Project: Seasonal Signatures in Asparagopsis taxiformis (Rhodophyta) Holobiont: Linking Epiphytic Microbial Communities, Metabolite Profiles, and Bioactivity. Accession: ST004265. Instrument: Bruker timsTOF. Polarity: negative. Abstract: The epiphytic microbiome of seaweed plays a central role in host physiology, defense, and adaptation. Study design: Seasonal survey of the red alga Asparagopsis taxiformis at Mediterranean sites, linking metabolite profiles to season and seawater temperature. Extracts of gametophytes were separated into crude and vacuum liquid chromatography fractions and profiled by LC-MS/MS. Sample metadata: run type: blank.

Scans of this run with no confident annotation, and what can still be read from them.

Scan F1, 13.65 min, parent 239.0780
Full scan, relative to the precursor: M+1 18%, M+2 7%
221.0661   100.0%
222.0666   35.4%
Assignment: C8H15O8-; most likely C8H16O8 as [M-H]-. No structure assigned. A better scan would help confirm this.
Fragment ions: 221.0661 C8H13O7- (loss of H2O)

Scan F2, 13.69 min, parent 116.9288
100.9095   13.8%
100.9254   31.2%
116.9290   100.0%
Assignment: Likely inorganic or metal-containing ion.

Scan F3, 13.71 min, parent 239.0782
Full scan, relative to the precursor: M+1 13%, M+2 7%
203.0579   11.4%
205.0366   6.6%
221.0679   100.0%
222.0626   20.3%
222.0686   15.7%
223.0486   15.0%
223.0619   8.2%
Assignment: Ion formula probably C8H15O8-. A better scan would help confirm this.

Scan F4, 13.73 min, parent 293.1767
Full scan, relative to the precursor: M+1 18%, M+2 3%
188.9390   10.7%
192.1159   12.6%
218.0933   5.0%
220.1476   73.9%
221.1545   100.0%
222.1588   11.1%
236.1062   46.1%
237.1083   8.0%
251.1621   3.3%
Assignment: Tentatively CC(C)(C)C1=CC(O)(CCC(=O)O)C=C(C(C)(C)C)C1=O or a related isomer (C17H26O4, [M-H]-).
Ranked candidates for C17H26O4 [M-H]-: CC(C)(C)C1=CC(O)(CCC(=O)O)C=C(C(C)(C)C)C1=O, p=34% | 2-(3,5-ditert-butyl-4-hydroxyphenoxy)propanoic acid, CC(Oc1cc(C(C)(C)C)c(O)c(C(C)(C)C)c1)C(=O)O, p=10% | something else, p=56%
Fragment ions: 192.1159 C12H16O2-• | 220.1476 C14H20O2-• | 221.1545 C14H21O2- (loss of C3H4O2) | 236.1062 C13H16O4-•

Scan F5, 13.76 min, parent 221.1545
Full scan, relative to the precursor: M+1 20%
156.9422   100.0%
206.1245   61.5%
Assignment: Composition C14H21O2-; not identified further. May be an in-source fragment. Much of the strong signal is not assigned to this ion.

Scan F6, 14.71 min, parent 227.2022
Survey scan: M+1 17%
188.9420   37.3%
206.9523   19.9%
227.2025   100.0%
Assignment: Ion formula probably C14H27O2-.

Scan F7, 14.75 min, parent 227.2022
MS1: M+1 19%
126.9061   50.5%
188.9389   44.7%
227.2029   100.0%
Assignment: Ion formula probably C14H27O2-.

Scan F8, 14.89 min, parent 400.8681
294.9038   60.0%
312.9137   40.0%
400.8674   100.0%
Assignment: Likely inorganic or metal-containing ion. A better scan would help confirm this.

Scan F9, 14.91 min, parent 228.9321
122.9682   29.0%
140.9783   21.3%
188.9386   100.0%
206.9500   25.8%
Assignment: Likely inorganic or metal-containing ion. A better scan would help confirm this.

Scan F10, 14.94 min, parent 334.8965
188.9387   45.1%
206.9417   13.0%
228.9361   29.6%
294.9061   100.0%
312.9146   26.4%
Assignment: Likely inorganic or metal-containing ion.

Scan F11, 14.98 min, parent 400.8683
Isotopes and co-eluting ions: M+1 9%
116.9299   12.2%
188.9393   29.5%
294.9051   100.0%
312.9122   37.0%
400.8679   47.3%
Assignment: Likely inorganic or metal-containing ion.
